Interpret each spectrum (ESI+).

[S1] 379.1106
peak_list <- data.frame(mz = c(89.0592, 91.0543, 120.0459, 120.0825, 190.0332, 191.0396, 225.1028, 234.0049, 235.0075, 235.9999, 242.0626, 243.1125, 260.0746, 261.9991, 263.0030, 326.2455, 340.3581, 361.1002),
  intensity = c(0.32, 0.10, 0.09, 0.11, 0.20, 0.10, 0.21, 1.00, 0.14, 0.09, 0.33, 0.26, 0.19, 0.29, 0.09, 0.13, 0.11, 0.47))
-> Neutral losses: H2O to 361.1002. By mass alone: 91.0543 C7H7+, 89.0592 C4H9O2+. Possible markers: 89.0592 (polyethylene glycol unit). No confident formula. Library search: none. Retention time: 1942 s.

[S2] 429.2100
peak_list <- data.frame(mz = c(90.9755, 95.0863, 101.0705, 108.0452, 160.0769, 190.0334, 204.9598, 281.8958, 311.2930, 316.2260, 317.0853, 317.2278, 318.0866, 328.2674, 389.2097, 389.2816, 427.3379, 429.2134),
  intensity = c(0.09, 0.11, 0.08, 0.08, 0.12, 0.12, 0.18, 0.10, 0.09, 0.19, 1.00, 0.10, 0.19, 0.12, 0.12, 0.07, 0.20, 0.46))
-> By mass alone: 101.0705 C4H9N2O+, 95.0863 C7H11+. No confident formula. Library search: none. Retention time: 1966 s.

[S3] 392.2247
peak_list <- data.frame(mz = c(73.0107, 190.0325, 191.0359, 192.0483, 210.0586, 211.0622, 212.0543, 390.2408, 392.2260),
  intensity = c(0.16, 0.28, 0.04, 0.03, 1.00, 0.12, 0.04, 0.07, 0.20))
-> Best ion formula, uncertain: C22H34NO3S+. Retention time: 1984 s.
Annotated peaks: 392.2260 precursor; 210.0586 C10H12NO2S+; 73.0107 C3H5S+

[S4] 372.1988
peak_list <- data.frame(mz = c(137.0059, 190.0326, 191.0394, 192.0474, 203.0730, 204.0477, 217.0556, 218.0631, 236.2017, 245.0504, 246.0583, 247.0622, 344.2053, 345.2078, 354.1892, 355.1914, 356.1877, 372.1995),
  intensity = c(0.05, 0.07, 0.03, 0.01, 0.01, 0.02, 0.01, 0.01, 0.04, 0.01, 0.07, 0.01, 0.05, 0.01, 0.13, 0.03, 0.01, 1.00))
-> Neutral losses: H2O to 354.1892, CO to 344.2053. Formula candidates: C22H30NO2S+ (84% of fragment height). Top candidate: [M+H]+ of C22H29NO2S. If C22H30NO2S+: assigned ions: 354.1892 C22H28NOS+, 344.2053 C21H30NOS+, 246.0583 C13H12NO2S+, 236.2017 C15H26NO+, 218.0631 C12H12NOS+, 204.0477 C11H10NOS+, 192.0474 C10H10NOS+, 137.0059 C7H5OS+. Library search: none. Retention time: 1995 s.

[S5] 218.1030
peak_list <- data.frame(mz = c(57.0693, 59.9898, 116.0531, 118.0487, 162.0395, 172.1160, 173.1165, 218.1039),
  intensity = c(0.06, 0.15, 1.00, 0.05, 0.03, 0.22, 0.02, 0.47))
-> C10H20NS2+; most likely C10H19NS2 as [M+H]+. No structure assigned. Retention time: 2003 s.
Annotated peaks: 218.1039 precursor; 172.1160 C9H18NS+ (CH2S lost); 116.0531 C5H10NS+; 59.9898 CH2NS+; 57.0693 C4H9+

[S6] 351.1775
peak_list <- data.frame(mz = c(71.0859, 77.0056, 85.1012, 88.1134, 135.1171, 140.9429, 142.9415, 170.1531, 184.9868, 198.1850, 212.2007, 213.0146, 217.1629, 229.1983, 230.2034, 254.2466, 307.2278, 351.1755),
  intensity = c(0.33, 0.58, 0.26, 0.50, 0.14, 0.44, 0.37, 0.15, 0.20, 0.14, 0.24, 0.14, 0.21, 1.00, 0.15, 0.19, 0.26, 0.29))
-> By mass alone: 135.1171 C10H15+, 85.1012 C6H13+, 71.0859 C5H11+. No confident formula. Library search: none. Retention time: 2057 s.

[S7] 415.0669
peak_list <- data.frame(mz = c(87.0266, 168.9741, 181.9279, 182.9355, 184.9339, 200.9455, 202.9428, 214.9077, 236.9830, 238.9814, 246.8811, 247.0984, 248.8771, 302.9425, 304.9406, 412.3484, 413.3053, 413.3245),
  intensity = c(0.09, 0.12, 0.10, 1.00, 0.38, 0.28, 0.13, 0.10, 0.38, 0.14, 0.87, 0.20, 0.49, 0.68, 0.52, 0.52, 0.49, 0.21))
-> Likely inorganic or metal-containing ion. Retention time: 2064 s.

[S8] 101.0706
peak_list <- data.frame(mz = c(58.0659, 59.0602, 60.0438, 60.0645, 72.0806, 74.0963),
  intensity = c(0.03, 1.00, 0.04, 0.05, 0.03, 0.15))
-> C4H9N2O+; most likely C4H8N2O as [M+H]+. No structure assigned. This scan alone may not settle the call. Retention time: 2075 s.
Annotated peaks: 59.0602 C2H7N2+ (C2H2O lost)

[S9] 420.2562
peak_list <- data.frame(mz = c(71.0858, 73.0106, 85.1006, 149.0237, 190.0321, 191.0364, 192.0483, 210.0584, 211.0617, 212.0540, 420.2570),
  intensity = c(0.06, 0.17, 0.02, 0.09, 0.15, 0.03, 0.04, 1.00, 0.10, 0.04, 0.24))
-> Best ion formula, uncertain: C24H38NO3S+. Retention time: 2099 s.
Annotated peaks: 420.2570 precursor; 210.0584 C10H12NO2S+; 149.0237 C8H5O3+; 73.0106 C3H5S+; 71.0858 C5H11+

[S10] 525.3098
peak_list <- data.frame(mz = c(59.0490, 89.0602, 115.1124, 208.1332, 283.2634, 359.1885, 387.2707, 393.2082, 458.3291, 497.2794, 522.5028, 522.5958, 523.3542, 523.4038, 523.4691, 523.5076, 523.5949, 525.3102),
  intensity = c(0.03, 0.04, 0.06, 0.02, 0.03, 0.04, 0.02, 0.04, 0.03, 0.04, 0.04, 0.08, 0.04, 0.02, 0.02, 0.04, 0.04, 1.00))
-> Neutral losses: C2H4 to 497.2794. By mass alone: 115.1124 C7H15O+, 89.0602 C4H9O2+, 59.0490 C3H7O+. Possible markers: 89.0602 (polyethylene glycol unit). No confident formula. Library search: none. Retention time: 2101 s.

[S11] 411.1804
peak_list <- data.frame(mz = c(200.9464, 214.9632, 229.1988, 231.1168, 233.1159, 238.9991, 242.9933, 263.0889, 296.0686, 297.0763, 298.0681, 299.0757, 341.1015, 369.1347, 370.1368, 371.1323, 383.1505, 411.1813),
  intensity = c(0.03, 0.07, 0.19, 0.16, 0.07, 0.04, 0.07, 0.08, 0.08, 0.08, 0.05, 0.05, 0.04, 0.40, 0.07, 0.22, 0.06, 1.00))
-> Neutral losses: C2H4 to 383.1505, C3H6 to 369.1347, C6H12O6 to 231.1168. No confident formula. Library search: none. Retention time: 2110 s.

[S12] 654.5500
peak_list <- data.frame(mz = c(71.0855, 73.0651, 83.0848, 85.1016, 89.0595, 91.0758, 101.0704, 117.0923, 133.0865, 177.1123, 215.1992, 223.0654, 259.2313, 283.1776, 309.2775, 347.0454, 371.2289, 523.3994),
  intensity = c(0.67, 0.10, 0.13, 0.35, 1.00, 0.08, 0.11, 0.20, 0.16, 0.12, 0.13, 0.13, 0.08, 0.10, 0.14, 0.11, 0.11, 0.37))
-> C35H76NO9+; most likely C35H72O9 as [M+NH4]+. No structure assigned. Retention time: 2120 s.
Chance of each structure for C35H72O9 [M+NH4]+: CCCCCCCCCCCCOCCOCCOCCOCCOCCOCCOCCOCCOCCCCCCC (15%); CCCCCCCCCCCCCCCOCC(C)OCC(C)OCC(C)OCC(C)OCCOCCOCCOCCO (5%); CCCCCCCCCCCCCCCOCCOCCOCCOCCOCCOCCOCCOCCOCCCC (4%); CCCCCCCCCCCCCOCCOCCOCCOCCOCCOCCOCCOCCOCCCCCC (4%); other (72%)
Annotated peaks: 371.2289 C16H35O9+; 283.1776 C15H25NO4+•; 91.0758 C4H11O2+; 85.1016 C6H13+; 83.0848 C6H11+; 73.0651 C4H9O+; 71.0855 C5H11+

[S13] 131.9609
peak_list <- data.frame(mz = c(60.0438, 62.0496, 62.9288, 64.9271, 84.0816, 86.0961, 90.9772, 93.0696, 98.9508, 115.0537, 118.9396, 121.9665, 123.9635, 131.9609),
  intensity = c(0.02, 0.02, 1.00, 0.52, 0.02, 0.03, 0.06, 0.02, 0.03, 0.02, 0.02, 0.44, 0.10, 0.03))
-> Likely inorganic or metal-containing ion. Retention time: 2123 s.

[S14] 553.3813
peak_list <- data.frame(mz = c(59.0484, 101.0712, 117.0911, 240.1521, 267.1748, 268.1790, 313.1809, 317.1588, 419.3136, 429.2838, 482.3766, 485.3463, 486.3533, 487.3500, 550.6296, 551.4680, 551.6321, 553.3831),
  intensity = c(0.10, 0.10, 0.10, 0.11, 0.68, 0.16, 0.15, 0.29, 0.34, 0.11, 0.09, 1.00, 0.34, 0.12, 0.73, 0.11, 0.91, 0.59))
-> By mass alone: 117.0911 C6H13O2+, 101.0712 C4H9N2O+. No confident formula. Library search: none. Retention time: 2153 s.

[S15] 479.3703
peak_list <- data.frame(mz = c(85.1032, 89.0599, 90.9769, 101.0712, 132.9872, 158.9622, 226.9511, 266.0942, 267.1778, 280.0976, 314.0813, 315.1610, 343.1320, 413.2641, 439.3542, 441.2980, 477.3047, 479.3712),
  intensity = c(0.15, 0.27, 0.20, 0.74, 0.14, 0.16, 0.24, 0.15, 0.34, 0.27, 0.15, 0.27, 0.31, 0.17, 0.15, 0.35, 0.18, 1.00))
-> By mass alone: 101.0712 C4H9N2O+, 89.0599 C4H9O2+. Possible markers: 89.0599 (polyethylene glycol unit). No confident formula. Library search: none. Retention time: 2154 s.

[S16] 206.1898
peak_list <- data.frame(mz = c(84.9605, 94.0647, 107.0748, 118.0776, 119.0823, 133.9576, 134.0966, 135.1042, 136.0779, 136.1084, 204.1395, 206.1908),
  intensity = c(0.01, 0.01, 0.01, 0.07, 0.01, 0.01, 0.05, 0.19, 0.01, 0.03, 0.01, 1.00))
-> C14H24N+; most likely C14H23N as [M+H]+. No structure assigned. Retention time: 2168 s.
Chance of each structure for C14H23N [M+H]+: 4-(2,4,4-trimethylpentan-2-yl)aniline, CC(C)(C)CC(C)(C)c1ccc(N)cc1 (10%); 4-(2-methylheptan-2-yl)aniline, CCCCCC(C)(C)c1ccc(N)cc1 (5%); other (85%)
Annotated peaks: 206.1908 precursor; 135.1042 C9H13N+•; 134.0966 C9H12N+ (C5H12 lost); 118.0776 C9H10+•; 94.0647 C6H8N+

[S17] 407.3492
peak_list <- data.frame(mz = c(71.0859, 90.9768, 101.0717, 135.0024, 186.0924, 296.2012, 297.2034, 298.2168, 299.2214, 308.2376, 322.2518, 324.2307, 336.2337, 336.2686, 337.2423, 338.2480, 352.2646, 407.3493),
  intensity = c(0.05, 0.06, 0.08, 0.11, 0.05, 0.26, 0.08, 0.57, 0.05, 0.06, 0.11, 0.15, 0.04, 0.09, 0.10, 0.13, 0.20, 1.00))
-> By mass alone: 101.0717 C4H9N2O+, 71.0859 C5H11+. No confident formula. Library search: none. Retention time: 2187 s.

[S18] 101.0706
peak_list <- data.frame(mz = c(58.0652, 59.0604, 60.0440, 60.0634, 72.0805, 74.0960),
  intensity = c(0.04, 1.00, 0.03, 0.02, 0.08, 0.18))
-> C4H9N2O+; most likely C4H8N2O as [M+H]+. No structure assigned. Likely class: Carboxylic acids and derivatives. Retention time: 2192 s.
Chance of each structure for C4H8N2O [M+H]+: CC(=O)N(C)C=N (in silico) (20%); other (80%)
Annotated peaks: 59.0604 C2H7N2+ (C2H2O lost)

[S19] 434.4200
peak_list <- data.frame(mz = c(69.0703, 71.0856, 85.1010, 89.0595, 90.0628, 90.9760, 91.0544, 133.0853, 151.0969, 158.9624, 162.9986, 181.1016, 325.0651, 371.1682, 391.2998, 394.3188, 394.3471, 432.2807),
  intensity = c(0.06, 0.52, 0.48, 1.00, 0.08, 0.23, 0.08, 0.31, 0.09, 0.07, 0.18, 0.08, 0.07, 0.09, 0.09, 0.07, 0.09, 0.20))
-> [M+NH4]+ of C25H52O4; a weak lead is 2-[2-(2-nonadecoxyethoxy)ethoxy]ethanol, CCCCCCCCCCCCCCCCCCCOCCOCCOCCO or something close to it. Retention time: 2210 s.
Chance of each structure for C25H52O4 [M+NH4]+: 2-[2-(2-nonadecoxyethoxy)ethoxy]ethanol, CCCCCCCCCCCCCCCCCCCOCCOCCOCCO (19%); other (81%)
Annotated peaks: 151.0969 C6H15O4+; 91.0544 C7H7+; 85.1010 C6H13+; 71.0856 C5H11+; 69.0703 C5H9+

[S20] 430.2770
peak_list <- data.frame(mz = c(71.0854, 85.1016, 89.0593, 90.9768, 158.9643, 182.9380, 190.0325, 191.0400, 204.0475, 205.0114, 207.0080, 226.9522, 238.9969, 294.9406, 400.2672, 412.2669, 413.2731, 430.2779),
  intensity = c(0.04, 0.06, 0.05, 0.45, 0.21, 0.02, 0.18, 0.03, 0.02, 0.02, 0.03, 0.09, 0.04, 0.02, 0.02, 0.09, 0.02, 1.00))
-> Neutral losses: H2O to 412.2669. By mass alone: 89.0593 C4H9O2+, 85.1016 C6H13+, 71.0854 C5H11+. No confident formula. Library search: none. Retention time: 2214 s.

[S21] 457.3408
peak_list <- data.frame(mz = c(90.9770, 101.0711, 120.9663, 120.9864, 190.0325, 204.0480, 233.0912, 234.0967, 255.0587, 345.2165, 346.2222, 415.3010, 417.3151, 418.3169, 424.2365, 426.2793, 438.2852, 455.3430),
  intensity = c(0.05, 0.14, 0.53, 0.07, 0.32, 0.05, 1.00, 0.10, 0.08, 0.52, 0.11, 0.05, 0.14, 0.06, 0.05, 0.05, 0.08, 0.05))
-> Tentatively Tris(2-ethylhexyl)phosphate, CCCCC(CC)COP(=O)(OCC(CC)CCCC)OCC(CC)CCCC (C24H51O4P, [M+Na]+). This scan alone may not settle the call. Retention time: 2218 s.
Chance of each structure for C24H51O4P [M+Na]+: Tris(2-ethylhexyl)phosphate, CCCCC(CC)COP(=O)(OCC(CC)CCCC)OCC(CC)CCCC (51%); other (49%)
Annotated peaks: 345.2165 C16H35NaO4P+; 233.0912 C8H19NaO4P+

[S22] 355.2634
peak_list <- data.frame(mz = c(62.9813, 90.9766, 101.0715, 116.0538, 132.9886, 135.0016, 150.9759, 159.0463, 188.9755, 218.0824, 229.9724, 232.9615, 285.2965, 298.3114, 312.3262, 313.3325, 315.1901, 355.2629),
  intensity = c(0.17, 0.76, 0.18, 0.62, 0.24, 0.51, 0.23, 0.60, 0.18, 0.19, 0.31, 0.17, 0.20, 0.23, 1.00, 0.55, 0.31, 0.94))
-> Best ion formula, uncertain: C24H35O2+. The call may need more than this one scan. Retention time: 2230 s.

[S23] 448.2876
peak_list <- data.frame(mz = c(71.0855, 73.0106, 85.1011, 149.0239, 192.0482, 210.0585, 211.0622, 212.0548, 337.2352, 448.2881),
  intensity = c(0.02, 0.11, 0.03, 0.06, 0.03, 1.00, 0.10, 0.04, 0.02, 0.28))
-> C26H42NO3S+; most likely C26H41NO3S as [M+H]+. No structure assigned. Retention time: 2240 s.
Chance of each structure for C26H41NO3S [M+H]+: CCCCCCCCCCCCCCCC(=O)OCC1CSC(c2ccccc2O)=N1 (in silico) (14%); other (86%)
Annotated peaks: 448.2881 precursor; 210.0585 C10H12NO2S+; 149.0239 C8H5O3+; 73.0106 C3H5S+

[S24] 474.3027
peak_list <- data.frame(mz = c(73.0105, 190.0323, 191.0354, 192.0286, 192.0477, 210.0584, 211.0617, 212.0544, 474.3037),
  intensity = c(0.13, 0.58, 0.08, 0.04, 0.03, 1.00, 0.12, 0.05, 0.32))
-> Best ion formula, uncertain: C28H44NO3S+. Retention time: 2256 s.
Annotated peaks: 474.3037 precursor; 210.0584 C10H12NO2S+; 73.0105 C3H5S+

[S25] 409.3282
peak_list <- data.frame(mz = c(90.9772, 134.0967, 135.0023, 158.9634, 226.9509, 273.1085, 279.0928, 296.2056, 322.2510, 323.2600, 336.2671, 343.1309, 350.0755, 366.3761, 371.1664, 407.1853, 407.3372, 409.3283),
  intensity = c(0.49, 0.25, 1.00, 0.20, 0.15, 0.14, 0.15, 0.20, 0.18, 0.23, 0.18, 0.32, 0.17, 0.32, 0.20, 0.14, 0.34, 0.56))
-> By mass alone: 134.0967 C9H12N+. No confident formula. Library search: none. Retention time: 2277 s.

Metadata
Sample origin: Pseudomonas aeruginosa
Acquired on: maXis
Preparation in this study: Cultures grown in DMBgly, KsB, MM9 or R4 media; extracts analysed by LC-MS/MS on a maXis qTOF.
Strain: TUEPA
Medium: DMBgly
Project: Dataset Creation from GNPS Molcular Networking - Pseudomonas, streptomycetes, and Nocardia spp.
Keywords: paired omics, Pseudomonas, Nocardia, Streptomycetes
